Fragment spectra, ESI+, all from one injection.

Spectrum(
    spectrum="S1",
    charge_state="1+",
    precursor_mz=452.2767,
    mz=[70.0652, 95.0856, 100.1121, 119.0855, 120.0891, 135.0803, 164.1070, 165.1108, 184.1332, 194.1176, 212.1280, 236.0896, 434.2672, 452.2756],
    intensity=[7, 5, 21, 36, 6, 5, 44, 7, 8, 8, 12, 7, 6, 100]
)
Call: Precursor loses H2O to 434.2672. Likely formula C26H39NO4 ([M+Na]+, ion C26H39NNaO4+). This scan alone may not settle the call. Estimated probability 0.84. RT 6.8 min.

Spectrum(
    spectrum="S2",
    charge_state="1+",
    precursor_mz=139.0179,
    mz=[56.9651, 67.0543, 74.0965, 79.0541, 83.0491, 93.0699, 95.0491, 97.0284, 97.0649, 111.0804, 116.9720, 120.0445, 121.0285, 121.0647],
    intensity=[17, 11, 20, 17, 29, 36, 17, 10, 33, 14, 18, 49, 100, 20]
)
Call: Likely calcium adduct ion: CaC4H7N2O+. This scan alone may not settle the call. Estimated probability 0.77. RT 6.9 min.

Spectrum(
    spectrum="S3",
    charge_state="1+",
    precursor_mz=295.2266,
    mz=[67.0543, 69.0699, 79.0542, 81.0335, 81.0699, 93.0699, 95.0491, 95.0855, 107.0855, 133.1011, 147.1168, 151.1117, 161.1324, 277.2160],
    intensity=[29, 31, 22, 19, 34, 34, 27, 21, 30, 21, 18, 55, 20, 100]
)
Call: Precursor loses H2O to 277.2160. Tentatively the lipid FA 18:3;O (C18H30O3, [M+H]+). Estimated probability 0.56. RT 6.9 min.

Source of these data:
Source: Alternaria
Mass spectrometer: Q Exactive
Method: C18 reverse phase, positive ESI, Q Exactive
Material: fungal culture extract
Extract: ethyl acetate
Time: 3 weeks
Study: Chemical and Genetic Fungal Diversity
